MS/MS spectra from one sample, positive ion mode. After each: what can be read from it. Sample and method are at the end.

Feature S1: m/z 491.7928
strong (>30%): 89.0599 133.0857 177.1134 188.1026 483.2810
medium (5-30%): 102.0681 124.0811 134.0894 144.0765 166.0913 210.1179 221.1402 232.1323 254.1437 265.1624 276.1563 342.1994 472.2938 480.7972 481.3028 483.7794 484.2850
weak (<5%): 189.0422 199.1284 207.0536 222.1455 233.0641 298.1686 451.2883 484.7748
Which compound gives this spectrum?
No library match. No formula scored well. Low-mass fragments fit 144.0765 C5H10N3O2+, 133.0857 C6H13O3+, 89.0599 C4H9O2+. Eluted at 3.3 min.

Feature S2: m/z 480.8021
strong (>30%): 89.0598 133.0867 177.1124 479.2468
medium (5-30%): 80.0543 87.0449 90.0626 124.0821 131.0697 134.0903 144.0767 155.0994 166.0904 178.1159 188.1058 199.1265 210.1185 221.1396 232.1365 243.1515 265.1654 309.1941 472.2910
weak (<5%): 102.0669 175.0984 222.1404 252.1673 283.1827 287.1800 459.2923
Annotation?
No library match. No formula scored well. Low-mass fragments fit 144.0767 C5H10N3O2+, 133.0867 C6H13O3+, 89.0598 C4H9O2+. Eluted at 3.3 min.

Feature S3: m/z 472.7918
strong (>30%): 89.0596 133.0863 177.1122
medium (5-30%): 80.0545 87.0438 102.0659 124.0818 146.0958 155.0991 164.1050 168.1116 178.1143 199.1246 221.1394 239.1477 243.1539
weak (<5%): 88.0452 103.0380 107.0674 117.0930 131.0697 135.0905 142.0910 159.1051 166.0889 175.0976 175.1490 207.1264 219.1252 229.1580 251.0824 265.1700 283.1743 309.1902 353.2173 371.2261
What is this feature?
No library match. No formula scored well. Low-mass fragments fit 133.0863 C6H13O3+, 102.0659 C3H8N3O+, 89.0596 C4H9O2+, 87.0438 C4H7O2+. Eluted at 3.3 min.

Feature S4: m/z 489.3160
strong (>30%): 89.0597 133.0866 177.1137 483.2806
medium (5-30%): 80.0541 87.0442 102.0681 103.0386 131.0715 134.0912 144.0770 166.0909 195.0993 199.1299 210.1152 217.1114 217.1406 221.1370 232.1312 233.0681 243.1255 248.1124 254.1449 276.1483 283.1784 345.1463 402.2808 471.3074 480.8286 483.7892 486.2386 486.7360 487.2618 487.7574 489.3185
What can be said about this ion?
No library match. No formula scored well. Low-mass fragments fit 144.0770 C5H10N3O2+, 133.0866 C6H13O3+, 103.0386 C4H7O3+, 89.0597 C4H9O2+, 87.0442 C4H7O2+. Eluted at 3.4 min.

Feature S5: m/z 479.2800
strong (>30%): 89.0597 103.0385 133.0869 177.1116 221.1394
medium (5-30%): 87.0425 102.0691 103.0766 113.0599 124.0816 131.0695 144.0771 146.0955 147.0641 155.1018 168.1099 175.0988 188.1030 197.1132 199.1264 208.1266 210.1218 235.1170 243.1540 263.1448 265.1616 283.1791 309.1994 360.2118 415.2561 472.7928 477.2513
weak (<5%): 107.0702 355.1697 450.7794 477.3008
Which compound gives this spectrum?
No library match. No formula scored well. Low-mass fragments fit 144.0771 C5H10N3O2+, 113.0599 C6H9O2+, 89.0597 C4H9O2+. Eluted at 3.4 min.

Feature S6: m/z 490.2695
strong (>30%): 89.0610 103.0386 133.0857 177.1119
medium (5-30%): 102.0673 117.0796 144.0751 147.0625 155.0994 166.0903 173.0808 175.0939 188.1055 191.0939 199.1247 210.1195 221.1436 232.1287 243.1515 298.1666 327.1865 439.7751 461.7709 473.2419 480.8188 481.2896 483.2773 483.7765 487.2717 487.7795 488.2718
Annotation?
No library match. No formula scored well. Low-mass fragments fit 133.0857 C6H13O3+, 103.0386 C4H7O3+. Eluted at 3.4 min.

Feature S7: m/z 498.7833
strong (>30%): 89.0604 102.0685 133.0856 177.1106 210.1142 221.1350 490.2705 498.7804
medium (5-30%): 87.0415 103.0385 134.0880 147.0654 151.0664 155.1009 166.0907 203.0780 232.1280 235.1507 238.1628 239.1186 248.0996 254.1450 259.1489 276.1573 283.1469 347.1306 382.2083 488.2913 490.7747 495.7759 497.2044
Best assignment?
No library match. No formula scored well. Low-mass fragments fit 147.0654 C6H11O4+, 133.0856 C6H13O3+, 89.0604 C4H9O2+. Eluted at 3.4 min.

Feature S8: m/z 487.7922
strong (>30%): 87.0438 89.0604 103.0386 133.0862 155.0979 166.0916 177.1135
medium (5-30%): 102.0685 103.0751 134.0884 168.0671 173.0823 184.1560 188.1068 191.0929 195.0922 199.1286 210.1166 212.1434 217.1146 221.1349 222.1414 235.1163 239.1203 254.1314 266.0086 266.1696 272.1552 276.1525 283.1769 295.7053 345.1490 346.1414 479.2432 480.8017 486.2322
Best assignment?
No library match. No formula scored well. Low-mass fragments fit 173.0823 C9H9N4+, 133.0862 C6H13O3+, 103.0751 C5H11O2+, 103.0386 C4H7O3+, 87.0438 C4H7O2+. Eluted at 3.4 min.

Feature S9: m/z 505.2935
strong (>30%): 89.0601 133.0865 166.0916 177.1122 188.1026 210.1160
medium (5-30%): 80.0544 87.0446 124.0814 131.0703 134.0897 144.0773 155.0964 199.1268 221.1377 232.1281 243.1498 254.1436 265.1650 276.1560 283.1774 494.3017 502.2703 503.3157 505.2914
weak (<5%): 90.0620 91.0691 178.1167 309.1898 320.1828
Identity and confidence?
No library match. No formula scored well. Low-mass fragments fit 144.0773 C5H10N3O2+, 133.0865 C6H13O3+, 131.0703 C6H11O3+, 89.0601 C4H9O2+, 87.0446 C4H7O2+. Eluted at 3.4 min.

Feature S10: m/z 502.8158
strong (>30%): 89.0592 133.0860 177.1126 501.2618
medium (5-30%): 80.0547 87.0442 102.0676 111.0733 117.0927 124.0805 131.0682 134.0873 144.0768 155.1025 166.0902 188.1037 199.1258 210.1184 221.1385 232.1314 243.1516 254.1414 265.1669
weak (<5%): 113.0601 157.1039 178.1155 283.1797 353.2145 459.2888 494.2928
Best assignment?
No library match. No formula scored well. Low-mass fragments fit 144.0768 C5H10N3O2+, 133.0860 C6H13O3+, 87.0442 C4H7O2+. Eluted at 3.4 min.

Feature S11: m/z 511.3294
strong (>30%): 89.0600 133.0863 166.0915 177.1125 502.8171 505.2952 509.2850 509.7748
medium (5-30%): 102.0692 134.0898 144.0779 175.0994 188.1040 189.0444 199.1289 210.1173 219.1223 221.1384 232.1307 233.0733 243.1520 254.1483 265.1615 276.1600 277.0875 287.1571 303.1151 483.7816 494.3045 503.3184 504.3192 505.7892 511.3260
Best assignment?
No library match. No formula scored well. Low-mass fragments fit 133.0863 C6H13O3+, 89.0600 C4H9O2+. Eluted at 3.4 min.

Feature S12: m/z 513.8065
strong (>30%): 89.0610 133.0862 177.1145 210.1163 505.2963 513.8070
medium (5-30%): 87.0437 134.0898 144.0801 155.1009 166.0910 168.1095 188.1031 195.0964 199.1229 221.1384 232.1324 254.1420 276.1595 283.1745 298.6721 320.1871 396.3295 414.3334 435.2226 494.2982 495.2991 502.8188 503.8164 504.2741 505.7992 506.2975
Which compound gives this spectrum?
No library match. No formula scored well. Low-mass fragments fit 133.0862 C6H13O3+, 87.0437 C4H7O2+. Eluted at 3.4 min.

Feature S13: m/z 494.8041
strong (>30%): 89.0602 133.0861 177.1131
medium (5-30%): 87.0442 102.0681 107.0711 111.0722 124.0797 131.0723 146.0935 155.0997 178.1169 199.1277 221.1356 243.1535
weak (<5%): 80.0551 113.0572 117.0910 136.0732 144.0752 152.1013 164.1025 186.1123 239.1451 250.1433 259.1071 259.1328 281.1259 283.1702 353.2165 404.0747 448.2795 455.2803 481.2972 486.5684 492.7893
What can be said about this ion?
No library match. No formula scored well. Low-mass fragments fit 133.0861 C6H13O3+, 89.0602 C4H9O2+, 87.0442 C4H7O2+. Eluted at 3.4 min.

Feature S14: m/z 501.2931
strong (>30%): 80.0561 89.0597 [C4H9O2+] 103.0395 [C4H7O3+] 133.0855 [C6H13O3+] 177.1122 [C8H17O4+] 243.1514
medium (5-30%): 87.0437 [C4H7O2+] 90.0642 102.0686 103.0747 124.0806 132.8799 146.0941 147.0540 155.1019 166.0911 172.0815 175.0981 188.0993 199.1273 207.1160 210.1270 217.1036 221.1348 228.1284 232.1311 239.1477 240.1196 240.1522 260.1670 265.1659 [C12H25O6+] 286.1753 299.1032 322.0726 337.1029 499.2617
What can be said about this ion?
Best ion formula, uncertain: C22H45O12+. A better scan would help confirm this. Confidence 0.60. Eluted at 3.4 min.

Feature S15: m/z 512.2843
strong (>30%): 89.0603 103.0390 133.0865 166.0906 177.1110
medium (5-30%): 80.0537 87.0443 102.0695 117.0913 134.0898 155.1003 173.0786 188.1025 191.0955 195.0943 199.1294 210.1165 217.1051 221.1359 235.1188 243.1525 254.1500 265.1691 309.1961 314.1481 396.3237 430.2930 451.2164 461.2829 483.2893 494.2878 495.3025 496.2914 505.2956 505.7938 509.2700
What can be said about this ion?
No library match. No formula scored well. Low-mass fragments fit 133.0865 C6H13O3+, 117.0913 C6H13O2+, 103.0390 C4H7O3+, 89.0603 C4H9O2+, 87.0443 C4H7O2+. Eluted at 3.4 min.

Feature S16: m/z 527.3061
strong (>30%): 89.0599 [C4H9O2+] 133.0860 [C6H13O3+] 166.0901 177.1126 [C8H17O4+] 188.1045
medium (5-30%): 87.0431 107.0701 [C4H11O3+] 117.0902 124.0821 134.0910 144.0777 155.0990 199.1260 210.1176 221.1410 232.1294 243.1539 254.1437 265.1681 276.1628 283.1764 [C12H27O7+] 525.2853 527.3051 [C24H47O12+ precursor]
weak (<5%): 90.0631 102.0669 175.0961 309.1926 516.3118 524.2842
What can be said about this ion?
Best ion formula, uncertain: C24H47O12+. A better scan would help confirm this. Confidence 0.79. Eluted at 3.4 min.

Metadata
Sample origin: Homo sapiens
Instrument: maXis impact HD
Preparation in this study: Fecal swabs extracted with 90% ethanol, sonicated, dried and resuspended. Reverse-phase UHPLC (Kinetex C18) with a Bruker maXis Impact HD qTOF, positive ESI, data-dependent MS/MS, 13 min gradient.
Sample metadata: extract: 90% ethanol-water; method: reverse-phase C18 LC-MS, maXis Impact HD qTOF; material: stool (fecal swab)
Study: American Gut Phase 1 - Metabolomics
